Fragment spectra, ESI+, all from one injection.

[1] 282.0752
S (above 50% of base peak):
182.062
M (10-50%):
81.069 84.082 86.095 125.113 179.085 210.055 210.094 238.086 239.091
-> Ion formula probably C16H12NO4+. A better scan would help confirm this. tR 2.3 min.

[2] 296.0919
S (above 50% of base peak):
296.091 [C17H14NO4+ (precursor)]
M (10-50%):
168.080 [C12H10N+] 180.081 [C13H10N+] 236.071 [C15H10NO2+] 240.061 268.060 [C15H10NO4+] 268.098 [C16H14NO3+]
W (below 10%):
136.078 182.059 [C12H8NO+] 226.049 [C13H8NO3+]
-> Ion formula probably C17H14NO4+. (p = 0.61). tR 2.4 min.

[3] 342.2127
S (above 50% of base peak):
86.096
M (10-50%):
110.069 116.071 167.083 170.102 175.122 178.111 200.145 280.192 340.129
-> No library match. No confident formula. Small ions: 116.071 C5H10NO2+, 86.096 C5H12N+. Commonly read as 86.096 (leucine or isoleucine immonium), though other structures fit. tR 2.4 min.

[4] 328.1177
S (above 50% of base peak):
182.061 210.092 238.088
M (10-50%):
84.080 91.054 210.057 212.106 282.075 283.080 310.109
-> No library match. No confident formula. Losses from the precursor: H2O to 310.109, C2H6O to 282.075, C6H10O4 to 182.061. Small ions: 84.080 C5H10N+. Commonly read as 84.080 (lysine or pipecolate immonium), though other structures fit. tR 2.4 min.

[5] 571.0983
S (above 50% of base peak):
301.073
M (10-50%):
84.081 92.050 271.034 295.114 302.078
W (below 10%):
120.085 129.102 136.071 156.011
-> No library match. No confident formula. Small ions: 92.050 C6H6N+, 84.081 C5H10N+. Commonly read as 84.081 (lysine or pipecolate immonium), though other structures fit. tR 2.5 min.

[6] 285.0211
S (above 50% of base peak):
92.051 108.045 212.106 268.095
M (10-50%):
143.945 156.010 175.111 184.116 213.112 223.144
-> The ion is C10H10ClN4O2S+. Some main peaks are unassigned, so the spectrum may be mixed. tR 3.0 min.

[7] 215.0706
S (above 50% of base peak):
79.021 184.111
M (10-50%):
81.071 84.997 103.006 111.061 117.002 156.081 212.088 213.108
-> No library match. No confident formula. Small ions: 81.071 C6H9+. tR 3.2 min.

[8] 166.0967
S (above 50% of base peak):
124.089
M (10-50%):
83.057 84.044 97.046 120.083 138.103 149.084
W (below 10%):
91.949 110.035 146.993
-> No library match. Candidate ion formulas, none certain: C8H12N3O+ (score 0.11, explains 42%). tR 3.5 min.

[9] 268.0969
S (above 50% of base peak):
184.113 [C13H14N+] 268.097 [C16H14NO3+ (precursor)]
M (10-50%):
185.117 212.110
W (below 10%):
92.045 156.084 167.074 168.076 181.085 196.111 [C14H14N+]
-> Ion formula probably C16H14NO3+. Possibly formed in the source. (p = 0.89). tR 3.7 min.

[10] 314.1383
S (above 50% of base peak):
184.110 212.104 268.096 [C16H14NO3+]
M (10-50%):
92.061 123.090 214.091 227.076 299.069
W (below 10%):
83.024 119.071 [C5H11O3+]
-> Tentatively Coumarin 314, CCOC(=O)c1cc2cc3c4c(c2oc1=O)CCCN4CCC3 (C18H19NO4, [M+H]+). (p = 0.58). tR 5.0 min.
Structure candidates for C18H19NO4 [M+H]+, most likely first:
Coumarin 314, CCOC(=O)c1cc2cc3c4c(c2oc1=O)CCCN4CCC3 58%
not listed 42%

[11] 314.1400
S (above 50% of base peak):
268.098 [C16H14NO3+]
M (10-50%):
94.063 108.043 [C6H6NO+] 156.076 184.110 185.113 212.112
W (below 10%):
123.093 125.093 198.057 [C12H8NO2+]
-> Tentatively Coumarin 314, CCOC(=O)c1cc2cc3c4c(c2oc1=O)CCCN4CCC3 (C18H19NO4, [M+H]+). (p = 0.58). tR 5.4 min.
Structure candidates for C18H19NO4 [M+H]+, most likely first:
Coumarin 314, CCOC(=O)c1cc2cc3c4c(c2oc1=O)CCCN4CCC3 58%
not listed 42%

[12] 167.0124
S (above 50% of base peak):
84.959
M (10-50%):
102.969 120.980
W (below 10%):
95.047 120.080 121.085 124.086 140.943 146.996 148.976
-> Likely calcium adduct ion: CaC5H7N2O2+. (p = 0.83). tR 6.9 min.

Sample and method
Instrument: maXis
Run details: run type: blank
Study: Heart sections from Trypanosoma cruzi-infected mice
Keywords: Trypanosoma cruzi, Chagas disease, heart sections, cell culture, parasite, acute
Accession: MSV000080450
